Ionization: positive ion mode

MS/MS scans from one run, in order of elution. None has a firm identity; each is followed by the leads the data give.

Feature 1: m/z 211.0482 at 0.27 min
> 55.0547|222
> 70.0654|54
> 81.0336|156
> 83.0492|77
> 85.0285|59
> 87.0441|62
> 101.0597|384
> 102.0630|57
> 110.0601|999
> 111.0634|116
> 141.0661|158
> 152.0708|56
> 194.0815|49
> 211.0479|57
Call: Fragments with one fitting formula: 101.0597 C5H9O2+, 87.0441 C4H7O2+, 85.0285 C4H5O2+, 81.0336 C5H5O+, 70.0654 C4H8N+, 55.0547 C4H7+. Formula: undetermined. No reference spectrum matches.

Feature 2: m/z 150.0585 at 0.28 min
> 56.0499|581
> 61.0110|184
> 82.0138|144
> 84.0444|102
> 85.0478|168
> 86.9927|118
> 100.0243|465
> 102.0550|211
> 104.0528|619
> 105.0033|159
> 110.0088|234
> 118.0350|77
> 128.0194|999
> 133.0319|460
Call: Ion formula C5H12NO2S+; adduct and structure open. Much of the strong signal is not assigned to this ion.

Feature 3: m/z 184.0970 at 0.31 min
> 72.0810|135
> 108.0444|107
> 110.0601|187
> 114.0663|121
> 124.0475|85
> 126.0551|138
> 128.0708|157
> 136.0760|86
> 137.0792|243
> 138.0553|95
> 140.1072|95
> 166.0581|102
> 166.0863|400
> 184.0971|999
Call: Likely formula C9H13NO3 ([M+H]+, ion C9H14NO3+).
Fragment ions: 72.0810: C4H10N+ (C5H4O3 lost); 108.0444: C6H6NO+ (C3H8O2 lost); 110.0601: C6H8NO+ (C3H6O2 lost); 126.0551: C6H8NO2+ (C3H6O lost); 128.0708: C6H10NO2+ (C3H4O lost); 136.0760: C8H10NO+ (CH4O2 lost); 138.0553: C7H8NO2+ (C2H6O lost); 140.1072: C8H14NO+ (CO2 lost); 166.0863: C9H12NO2+ (H2O lost); 184.0971: C9H14NO3+ precursor
Candidates for C9H13NO3 [M+H]+, with the chance of each: Corbadrine, CC(N)C(O)c1ccc(O)c(O)c1 0.25; 4(1H)-Pyridinone, 2-ethyl-3-hydroxy-1-(2-hydroxyethyl)-, CCc1c(O)c(=O)ccn1CCO 0.08; Epinephrine, CNCC(O)c1ccc(O)c(O)c1 0.03; other 0.64

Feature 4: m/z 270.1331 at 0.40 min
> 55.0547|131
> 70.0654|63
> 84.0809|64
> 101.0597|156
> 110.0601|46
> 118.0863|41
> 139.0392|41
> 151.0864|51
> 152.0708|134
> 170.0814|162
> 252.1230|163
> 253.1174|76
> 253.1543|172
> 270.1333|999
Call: Best ion formula, uncertain: C13H20NO5+. Another ion of the same compound would help confirm this.
Fragment ions: 55.0547: C4H7+; 70.0654: C4H8N+; 84.0809: C5H10N+ (C8H10O5 lost); 101.0597: C5H9O2+ (C8H11NO3 lost); 110.0601: C6H8NO+ (C7H12O4 lost); 118.0863: C5H12NO2+ (C8H8O3 lost); 139.0392: C7H7O3+ (C6H13NO2 lost); 152.0708: C8H10NO2+ (C5H10O3 lost); 170.0814: C8H12NO3+ (C5H8O2 lost); 252.1230: C13H18NO4+ (H2O lost); 270.1333: C13H20NO5+ precursor

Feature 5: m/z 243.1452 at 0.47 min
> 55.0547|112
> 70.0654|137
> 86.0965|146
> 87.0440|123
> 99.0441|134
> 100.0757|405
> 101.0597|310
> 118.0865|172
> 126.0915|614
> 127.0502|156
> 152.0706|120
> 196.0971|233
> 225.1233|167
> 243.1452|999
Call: Best ion formula, uncertain: C10H19N4O3+.
Fragment ions: 55.0547: C4H7+ (C6H12N4O3 lost); 70.0654: C4H8N+ (C6H11N3O3 lost); 86.0965: C5H12N+ (C5H7N3O3 lost); 87.0440: C4H7O2+ (C6H12N4O lost); 99.0441: C5H7O2+ (C5H12N4O lost); 100.0757: C5H10NO+ (C5H9N3O2 lost); 101.0597: C5H9O2+ (C5H10N4O lost); 118.0865: C5H12NO2+ (C5H7N3O lost); 126.0915: C7H12NO+ (C3H7N3O2 lost); 127.0502: C5H7N2O2+ (C5H12N2O lost); 152.0706: C8H10NO2+ (C2H9N3O lost); 243.1452: C10H19N4O3+ precursor

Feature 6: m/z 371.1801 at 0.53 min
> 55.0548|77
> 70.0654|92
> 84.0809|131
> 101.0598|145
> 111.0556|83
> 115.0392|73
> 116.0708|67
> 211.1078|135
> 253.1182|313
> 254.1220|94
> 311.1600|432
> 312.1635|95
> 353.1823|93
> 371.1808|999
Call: Neutral losses: C2H4O2 to 311.1600. Fragments with one fitting formula: 116.0708 C5H10NO2+, 115.0392 C5H7O3+, 111.0556 C5H7N2O+, 101.0598 C5H9O2+, 84.0809 C5H10N+, 70.0654 C4H8N+, 55.0548 C4H7+. Possible markers: 84.0809 (lysine or pipecolate immonium), 70.0654 (proline immonium). Formula: undetermined. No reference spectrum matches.

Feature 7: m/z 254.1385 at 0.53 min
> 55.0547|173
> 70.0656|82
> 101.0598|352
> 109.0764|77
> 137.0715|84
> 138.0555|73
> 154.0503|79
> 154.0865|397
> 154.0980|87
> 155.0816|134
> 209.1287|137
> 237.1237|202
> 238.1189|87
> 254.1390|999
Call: Likely formula C13H19NO4 ([M+H]+, ion C13H20NO4+). A better scan would help confirm this.
Fragment ions: 55.0547: C4H7+ (C9H13NO4 lost); 70.0656: C4H8N+ (C9H12O4 lost); 101.0598: C5H9O2+ (C8H11NO2 lost); 138.0555: C7H8NO2+ (C6H12O2 lost); 154.0503: C7H8NO3+ (C6H12O lost); 154.0865: C8H12NO2+ (C5H8O2 lost); 254.1390: C13H20NO4+ precursor

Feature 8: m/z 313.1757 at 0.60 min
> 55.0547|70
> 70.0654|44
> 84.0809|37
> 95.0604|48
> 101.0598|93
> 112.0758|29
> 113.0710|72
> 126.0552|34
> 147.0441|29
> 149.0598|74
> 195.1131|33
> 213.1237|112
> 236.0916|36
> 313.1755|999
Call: Best ion formula, uncertain: C15H25N2O5+.
Fragment ions: 55.0547: C4H7+; 70.0654: C4H8N+; 84.0809: C5H10N+; 95.0604: C5H7N2+; 101.0598: C5H9O2+; 112.0758: C6H10NO+; 113.0710: C5H9N2O+; 126.0552: C6H8NO2+ (C9H17NO3 lost); 147.0441: C9H7O2+ (C6H18N2O3 lost); 149.0598: C9H9O2+ (C6H16N2O3 lost); 195.1131: C10H15N2O2+ (C5H10O3 lost); 213.1237: C10H17N2O3+ (C5H8O2 lost); 236.0916: C12H14NO4+ (C3H11NO lost); 313.1755: C15H25N2O5+ precursor
Candidates for C15H24N2O5 [M+H]+, with the chance of each: CC(C)(C)OC(=O)N1CCCC1C(=O)N1CCCC1C(=O)O 0.19; other 0.81

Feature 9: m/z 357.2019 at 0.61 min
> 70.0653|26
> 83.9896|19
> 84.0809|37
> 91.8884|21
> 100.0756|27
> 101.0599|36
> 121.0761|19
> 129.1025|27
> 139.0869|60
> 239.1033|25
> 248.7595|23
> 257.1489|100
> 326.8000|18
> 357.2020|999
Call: Fragments with one fitting formula: 139.0869 C7H11N2O+, 129.1025 C6H13N2O+, 121.0761 C7H9N2+, 101.0599 C5H9O2+, 100.0756 C5H10NO+, 84.0809 C5H10N+, 70.0653 C4H8N+. Possible markers: 84.0809 (lysine or pipecolate immonium), 70.0653 (proline immonium). Formula: undetermined. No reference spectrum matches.

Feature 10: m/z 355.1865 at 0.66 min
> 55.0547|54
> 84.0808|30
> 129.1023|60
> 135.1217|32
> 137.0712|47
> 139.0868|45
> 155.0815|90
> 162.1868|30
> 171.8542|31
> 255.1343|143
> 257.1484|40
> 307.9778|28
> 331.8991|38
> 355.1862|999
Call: Best ion formula, uncertain: C17H27N2O6+. A better scan would help confirm this.
Fragment ions: 55.0547: C4H7+; 84.0808: C5H10N+; 129.1023: C6H13N2O+; 137.0712: C7H9N2O+; 139.0868: C7H11N2O+; 155.0815: C7H11N2O2+; 255.1343: C12H19N2O4+ (C5H8O2 lost); 355.1862: C17H27N2O6+ precursor

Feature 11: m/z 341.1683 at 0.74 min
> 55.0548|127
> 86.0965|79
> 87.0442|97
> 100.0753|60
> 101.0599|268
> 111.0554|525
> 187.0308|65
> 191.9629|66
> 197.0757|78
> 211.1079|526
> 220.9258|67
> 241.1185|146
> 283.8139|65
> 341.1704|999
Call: Best ion formula, uncertain: C14H26N2NaO6+. Another ion of the same compound would help confirm this.
Fragment ions: 55.0548: C4H7+; 86.0965: C5H12N+; 87.0442: C4H7O2+; 100.0753: C5H10NO+; 101.0599: C5H9O2+; 111.0554: C5H7N2O+; 211.1079: C10H15N2O3+ (C4H11NaO3 lost); 241.1185: C11H17N2O4+ (C3H9NaO2 lost); 341.1704: C14H26N2NaO6+ precursor

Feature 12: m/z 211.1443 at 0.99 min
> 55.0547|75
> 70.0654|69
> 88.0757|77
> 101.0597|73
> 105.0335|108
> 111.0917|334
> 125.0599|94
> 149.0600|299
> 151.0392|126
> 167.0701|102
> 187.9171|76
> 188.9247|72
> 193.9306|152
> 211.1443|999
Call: Likely formula C11H18N2O2 ([M+H]+, ion C11H19N2O2+).

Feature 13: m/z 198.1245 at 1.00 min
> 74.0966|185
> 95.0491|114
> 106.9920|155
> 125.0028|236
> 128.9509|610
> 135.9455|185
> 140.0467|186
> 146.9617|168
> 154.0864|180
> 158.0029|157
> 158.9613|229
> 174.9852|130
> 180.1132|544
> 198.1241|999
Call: Neutral losses: H2O to 180.1132. Fragments with one fitting formula: 154.0864 C8H12NO2+, 95.0491 C6H7O+, 74.0966 C4H12N+. Formula: undetermined. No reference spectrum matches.

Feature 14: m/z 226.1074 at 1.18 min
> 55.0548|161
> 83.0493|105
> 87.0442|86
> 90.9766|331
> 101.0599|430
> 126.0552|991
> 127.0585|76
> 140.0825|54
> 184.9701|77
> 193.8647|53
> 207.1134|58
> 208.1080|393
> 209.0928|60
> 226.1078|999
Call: Likely formula C11H15NO4 ([M+H]+, ion C11H16NO4+). A better scan would help confirm this.
Fragment ions: 55.0548: C4H7+ (C7H9NO4 lost); 83.0493: C5H7O+ (C6H9NO3 lost); 87.0442: C4H7O2+ (C7H9NO2 lost); 101.0599: C5H9O2+ (C6H7NO2 lost); 126.0552: C6H8NO2+ (C5H8O2 lost); 226.1078: C11H16NO4+ precursor

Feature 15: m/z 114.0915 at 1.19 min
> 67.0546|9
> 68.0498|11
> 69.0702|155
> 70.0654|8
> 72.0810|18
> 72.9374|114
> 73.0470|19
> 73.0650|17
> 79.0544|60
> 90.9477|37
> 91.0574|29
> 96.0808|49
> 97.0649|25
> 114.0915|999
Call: Tentatively Caprolactam, OC1=NCCCCC1 (C6H11NO, [M+H]+).
Fragment ions: 67.0546: C5H7+ (CH5NO lost); 68.0498: C4H6N+ (C2H6O lost); 69.0702: C5H9+ (CH3NO lost); 70.0654: C4H8N+ (C2H4O lost); 72.0810: C4H10N+ (C2H2O lost); 73.0650: C4H9O+ (C2H3N lost); 79.0544: C6H7+ (H2O + NH3 lost); 96.0808: C6H10N+ (H2O lost); 97.0649: C6H9O+ (NH3 lost); 114.0915: C6H12NO+ precursor
Candidates, with the chance of each: Caprolactam, OC1=NCCCCC1 as [M+H]+ 0.65; Aminocaproic acid, NCCCCCC(=O)O as [M+H-H2O]+ 0.04; other 0.31

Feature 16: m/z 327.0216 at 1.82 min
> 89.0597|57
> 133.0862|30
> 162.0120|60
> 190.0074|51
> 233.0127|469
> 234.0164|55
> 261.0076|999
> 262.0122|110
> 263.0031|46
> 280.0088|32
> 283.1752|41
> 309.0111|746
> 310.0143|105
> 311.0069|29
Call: Tentatively Hirudonucleodisulfide b, CSc1c(C(O)CO)sc2nc3[nH]c(=O)[nH]c(=O)c3nc12 (C11H10N4O4S2, [M+H]+). Likely class: Pteridines and derivatives.
Fragment ions: 162.0120: C7H4N3S+ (C4H7NO4S lost); 233.0127: C9H5N4O2S+ (C2H6O2S lost); 309.0111: C11H9N4O3S2+ (H2O lost)
Candidates for C11H10N4O4S2 [M+H]+, with the chance of each: Hirudonucleodisulfide b, CSc1c(C(O)CO)sc2nc3[nH]c(=O)[nH]c(=O)c3nc12 0.68; other 0.32

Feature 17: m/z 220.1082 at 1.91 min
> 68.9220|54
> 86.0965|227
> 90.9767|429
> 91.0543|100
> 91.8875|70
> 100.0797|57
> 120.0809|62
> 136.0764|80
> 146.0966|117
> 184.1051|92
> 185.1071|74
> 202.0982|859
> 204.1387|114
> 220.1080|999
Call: Best ion formula, uncertain: C11H14N3O2+.
Fragment ions: 91.0543: C7H7+ (C4H7N3O2 lost); 120.0809: C8H10N+ (C3H4N2O2 lost); 136.0764: C8H10NO+ (C3H4N2O lost); 146.0966: C10H12N+ (CH2N2O2 lost); 202.0982: C11H12N3O+ (H2O lost); 220.1080: C11H14N3O2+ precursor

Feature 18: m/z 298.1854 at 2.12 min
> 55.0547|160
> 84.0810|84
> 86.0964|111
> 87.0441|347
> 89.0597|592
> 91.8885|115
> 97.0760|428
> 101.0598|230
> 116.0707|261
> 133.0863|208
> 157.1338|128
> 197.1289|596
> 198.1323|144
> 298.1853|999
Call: Fragments with one fitting formula: 157.1338 C8H17N2O+, 133.0863 C6H13O3+, 116.0707 C5H10NO2+, 101.0598 C5H9O2+, 97.0760 C5H9N2+, 89.0597 C4H9O2+, 87.0441 C4H7O2+, 86.0964 C5H12N+, 84.0810 C5H10N+, 55.0547 C4H7+. Possible markers: 133.0863 (polyethylene glycol unit), 89.0597 (polyethylene glycol unit), 86.0964 (leucine or isoleucine immonium). Formula: undetermined. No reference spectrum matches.

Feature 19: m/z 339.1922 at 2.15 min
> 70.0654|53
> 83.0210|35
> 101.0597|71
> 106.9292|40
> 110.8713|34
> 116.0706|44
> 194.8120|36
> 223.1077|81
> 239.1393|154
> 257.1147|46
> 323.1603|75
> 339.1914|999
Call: Likely formula C17H26N2O5 ([M+H]+, ion C17H27N2O5+). A better scan would help confirm this.
Fragment ions: 70.0654: C4H8N+; 101.0597: C5H9O2+; 116.0706: C5H10NO2+; 223.1077: C11H15N2O3+ (C6H12O2 lost); 239.1393: C12H19N2O3+ (C5H8O2 lost); 323.1603: C16H23N2O5+ (CH4 lost); 339.1914: C17H27N2O5+ precursor

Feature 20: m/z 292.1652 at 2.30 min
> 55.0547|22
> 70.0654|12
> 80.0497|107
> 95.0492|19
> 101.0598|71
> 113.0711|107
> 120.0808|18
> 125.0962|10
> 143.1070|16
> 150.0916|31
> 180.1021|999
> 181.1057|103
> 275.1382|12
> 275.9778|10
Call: Best ion formula, uncertain: C15H22N3O3+.
Fragment ions: 80.0497: C5H6N+; 101.0598: C5H9O2+ (C10H13N3O lost); 113.0711: C5H9N2O+ (C10H13NO2 lost); 180.1021: C10H14NO2+ (C5H8N2O lost)

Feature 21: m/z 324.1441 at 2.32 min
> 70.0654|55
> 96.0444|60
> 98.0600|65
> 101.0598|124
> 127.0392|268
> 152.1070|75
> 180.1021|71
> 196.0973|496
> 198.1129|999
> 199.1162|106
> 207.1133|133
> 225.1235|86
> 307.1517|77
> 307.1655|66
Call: Likely formula C16H21NO6 ([M+H]+, ion C16H22NO6+).
Fragment ions: 70.0654: C4H8N+; 96.0444: C5H6NO+; 98.0600: C5H8NO+; 101.0598: C5H9O2+; 127.0392: C6H7O3+ (C10H15NO3 lost); 152.1070: C9H14NO+ (C7H8O5 lost); 180.1021: C10H14NO2+ (C6H8O4 lost); 196.0973: C10H14NO3+ (C6H8O3 lost); 198.1129: C10H16NO3+ (C6H6O3 lost)

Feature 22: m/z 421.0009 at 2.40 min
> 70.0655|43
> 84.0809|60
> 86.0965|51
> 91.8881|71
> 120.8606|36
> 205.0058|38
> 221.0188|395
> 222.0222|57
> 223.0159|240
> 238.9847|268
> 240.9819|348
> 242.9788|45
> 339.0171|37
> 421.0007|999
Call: Fragments with one fitting formula: 86.0965 C5H12N+, 84.0809 C5H10N+, 70.0655 C4H8N+. Possible markers: 84.0809 (lysine or pipecolate immonium). Formula: undetermined. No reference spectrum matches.

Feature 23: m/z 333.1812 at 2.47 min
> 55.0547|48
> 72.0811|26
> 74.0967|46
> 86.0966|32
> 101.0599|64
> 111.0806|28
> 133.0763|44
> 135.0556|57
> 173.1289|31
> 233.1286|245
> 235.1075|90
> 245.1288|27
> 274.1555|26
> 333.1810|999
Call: Likely formula C18H24N2O4 ([M+H]+, ion C18H25N2O4+). A better scan would help confirm this.
Fragment ions: 55.0547: C4H7+; 72.0811: C4H10N+; 74.0967: C4H12N+; 86.0966: C5H12N+; 101.0599: C5H9O2+; 111.0806: C7H11O+; 133.0763: C8H9N2+; 135.0556: C7H7N2O+ (C11H18O3 lost); 173.1289: C8H17N2O2+ (C10H8O2 lost); 233.1286: C13H17N2O2+ (C5H8O2 lost); 235.1075: C12H15N2O3+ (C6H10O lost); 245.1288: C14H17N2O2+ (C4H8O2 lost); 333.1810: C18H25N2O4+ precursor

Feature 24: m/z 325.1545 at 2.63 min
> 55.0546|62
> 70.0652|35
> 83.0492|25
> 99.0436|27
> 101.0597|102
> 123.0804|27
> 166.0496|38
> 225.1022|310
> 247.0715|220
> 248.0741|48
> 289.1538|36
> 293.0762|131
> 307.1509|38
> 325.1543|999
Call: Likely formula C19H20N2O3 ([M+H]+, ion C19H21N2O3+).
Fragment ions: 55.0546: C4H7+; 70.0652: C4H8N+; 83.0492: C5H7O+; 99.0436: C5H7O2+; 101.0597: C5H9O2+; 123.0804: C8H11O+; 166.0496: C8H8NO3+ (C11H13N lost); 225.1022: C14H13N2O+ (C5H8O2 lost); 325.1543: C19H21N2O3+ precursor
Candidates for C19H20N2O3 [M+H]+, with the chance of each: Ditazole, OCCN(CCO)c1nc(-c2ccccc2)c(-c2ccccc2)o1 0.25; other 0.75

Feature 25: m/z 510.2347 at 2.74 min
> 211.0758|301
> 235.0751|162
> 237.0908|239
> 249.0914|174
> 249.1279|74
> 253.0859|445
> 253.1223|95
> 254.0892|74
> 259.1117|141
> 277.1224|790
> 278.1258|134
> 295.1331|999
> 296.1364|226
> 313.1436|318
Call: Likely formula C25H32O10 ([M+NH4]+, ion C25H36NO10+).
Fragment ions: 211.0758: C14H11O2+; 235.0751: C16H11O2+; 237.0908: C16H13O2+; 249.0914: C17H13O2+; 249.1279: C18H17O+; 253.0859: C16H13O3+; 253.1223: C17H17O2+; 259.1117: C19H15O+; 277.1224: C19H17O2+; 313.1436: C19H21O4+ (C6H15NO6 lost)

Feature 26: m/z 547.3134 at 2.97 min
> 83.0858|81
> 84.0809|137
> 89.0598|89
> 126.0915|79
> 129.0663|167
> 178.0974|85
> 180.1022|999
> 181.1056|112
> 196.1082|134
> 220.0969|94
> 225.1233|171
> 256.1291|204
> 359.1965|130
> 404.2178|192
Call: Fragments with one fitting formula: 129.0663 C5H9N2O2+, 126.0915 C7H12NO+, 89.0598 C4H9O2+, 84.0809 C5H10N+, 83.0858 C6H11+. Ranked ion formulas (unconfirmed): C28H43N4O7+, score 0.33. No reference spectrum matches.

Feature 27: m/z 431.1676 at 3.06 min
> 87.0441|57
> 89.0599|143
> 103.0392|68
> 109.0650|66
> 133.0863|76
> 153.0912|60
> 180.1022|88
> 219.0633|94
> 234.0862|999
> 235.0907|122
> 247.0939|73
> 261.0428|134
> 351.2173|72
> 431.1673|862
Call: Tentatively COc1cc(C(O)C(CO)Oc2c(OC)cc(CCCO)cc2OC)ccc1O (C21H28O8, [M+Na]+).
Fragment ions: 87.0441: C4H7O2+; 89.0599: C4H9O2+; 103.0392: C4H7O3+; 109.0650: C7H9O+; 133.0863: C6H13O3+; 153.0912: C9H13O2+; 219.0633: C10H12NaO4+; 234.0862: C11H15NaO4+•; 247.0939: C12H16NaO4+ (C9H12O4 lost); 431.1673: C21H28NaO8+ precursor
Candidates for C21H28O8 [M+Na]+, with the chance of each: COc1cc(C(O)C(CO)Oc2c(OC)cc(CCCO)cc2OC)ccc1O 0.61; COc1cc(C(O)CCO)cc(Oc2c(OC)cc(CCCO)cc2OC)c1O 0.03; other 0.36

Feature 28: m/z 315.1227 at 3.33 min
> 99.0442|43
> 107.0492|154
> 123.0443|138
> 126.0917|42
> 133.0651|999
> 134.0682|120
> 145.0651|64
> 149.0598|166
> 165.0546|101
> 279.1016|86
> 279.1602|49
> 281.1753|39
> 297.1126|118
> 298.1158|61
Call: [M+H]+ of C18H18O5; a weak lead is 6-Hydroxyenterolactone, O=C1OCC(Cc2cccc(O)c2)C1Cc1cc(O)ccc1O or something close to it. Likely class: Furanoid lignans.
Fragment ions: 99.0442: C5H7O2+; 107.0492: C7H7O+; 123.0443: C7H7O2+ (C11H12O3 lost); 133.0651: C9H9O+ (C9H10O4 lost); 145.0651: C10H9O+ (C8H10O4 lost); 149.0598: C9H9O2+ (C9H10O3 lost); 165.0546: C9H9O3+ (C9H10O2 lost); 279.1016: C18H15O3+ (2 H2O lost); 297.1126: C18H17O4+ (H2O lost)
Candidates for C18H18O5 [M+H]+, with the chance of each: 5-Hydroxyenterolactone, O=C1OCC(Cc2cccc(O)c2)C1Cc1cc(O)cc(O)c1 0.26; 4'-Hydroxyenterolactone, O=C1OCC(Cc2ccc(O)c(O)c2)C1Cc1cccc(O)c1 0.10; 4-Hydroxyenterolactone, O=C1OCC(Cc2cccc(O)c2)C1Cc1ccc(O)c(O)c1 0.08; 6'-Hydroxyenterolactone, O=C1OCC(Cc2cc(O)ccc2O)C1Cc1cccc(O)c1 0.04; 6-Hydroxyenterolactone, O=C1OCC(Cc2cccc(O)c2)C1Cc1cc(O)ccc1O 0.04; other 0.48

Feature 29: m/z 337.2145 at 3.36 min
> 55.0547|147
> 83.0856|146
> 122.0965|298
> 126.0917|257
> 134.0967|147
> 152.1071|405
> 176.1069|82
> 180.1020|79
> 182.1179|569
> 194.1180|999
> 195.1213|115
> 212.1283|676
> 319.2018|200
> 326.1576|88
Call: Fragments with one fitting formula: 134.0967 C9H12N+, 126.0917 C7H12NO+, 122.0965 C8H12N+, 83.0856 C6H11+, 55.0547 C4H7+. Formula: undetermined. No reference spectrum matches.
